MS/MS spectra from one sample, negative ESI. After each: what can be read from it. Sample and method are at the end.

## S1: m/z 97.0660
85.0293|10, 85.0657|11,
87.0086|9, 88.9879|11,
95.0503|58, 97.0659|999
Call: Ion C6H9O-, likely [M-H]- of C6H10O; structure open.

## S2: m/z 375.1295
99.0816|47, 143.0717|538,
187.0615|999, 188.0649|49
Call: Best ion formula, uncertain: C16H23O10-. Estimated probability 0.82.

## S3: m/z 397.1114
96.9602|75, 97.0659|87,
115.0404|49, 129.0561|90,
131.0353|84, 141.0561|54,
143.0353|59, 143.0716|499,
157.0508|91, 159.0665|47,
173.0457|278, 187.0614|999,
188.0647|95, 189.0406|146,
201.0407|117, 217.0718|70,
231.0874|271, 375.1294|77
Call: Best ion formula, uncertain: C16H22NaO10-. Another ion of the same compound would help confirm this. Estimated probability 0.74.

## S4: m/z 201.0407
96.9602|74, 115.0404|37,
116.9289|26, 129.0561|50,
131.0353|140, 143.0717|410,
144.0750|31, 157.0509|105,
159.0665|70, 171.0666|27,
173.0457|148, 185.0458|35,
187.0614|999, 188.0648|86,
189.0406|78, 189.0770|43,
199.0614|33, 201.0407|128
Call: Precursor loses CO to 173.0457, CO2 to 157.0509. The ion is C8H9O6-. This scan alone may not settle the call. Much of the strong signal is not assigned to this ion.

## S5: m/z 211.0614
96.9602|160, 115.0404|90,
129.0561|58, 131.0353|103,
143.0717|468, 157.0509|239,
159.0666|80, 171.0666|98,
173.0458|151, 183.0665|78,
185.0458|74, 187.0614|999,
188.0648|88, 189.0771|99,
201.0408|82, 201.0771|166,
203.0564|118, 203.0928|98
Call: Best ion formula, uncertain: C10H11O5-.

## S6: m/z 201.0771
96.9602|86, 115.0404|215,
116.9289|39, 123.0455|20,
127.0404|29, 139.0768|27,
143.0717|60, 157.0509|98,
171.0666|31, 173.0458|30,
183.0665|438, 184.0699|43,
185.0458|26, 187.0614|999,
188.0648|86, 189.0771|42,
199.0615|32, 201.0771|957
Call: Precursor loses H2O to 183.0665. Best ion formula, uncertain: C9H13O5-. Estimated probability 0.88.

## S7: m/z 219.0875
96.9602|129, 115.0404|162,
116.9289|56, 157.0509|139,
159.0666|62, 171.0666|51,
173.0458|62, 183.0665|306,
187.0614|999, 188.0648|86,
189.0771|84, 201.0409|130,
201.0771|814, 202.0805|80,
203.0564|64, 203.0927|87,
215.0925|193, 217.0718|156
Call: Precursor loses H2O to 201.0771, CH4O to 187.0614, 2 H2O to 183.0665. Best ion formula, uncertain: C9H15O6-. Estimated probability 0.60.

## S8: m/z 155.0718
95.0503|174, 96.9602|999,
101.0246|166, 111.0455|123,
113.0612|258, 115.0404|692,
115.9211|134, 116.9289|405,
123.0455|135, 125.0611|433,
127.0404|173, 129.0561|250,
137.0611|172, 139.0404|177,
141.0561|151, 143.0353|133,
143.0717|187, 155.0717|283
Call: Precursor loses H2O to 137.0611, C2H4 to 127.0404, C2H2O to 113.0612, C2H4O2 to 95.0503. Best ion formula, uncertain: C8H11O3-. Estimated probability 0.52.
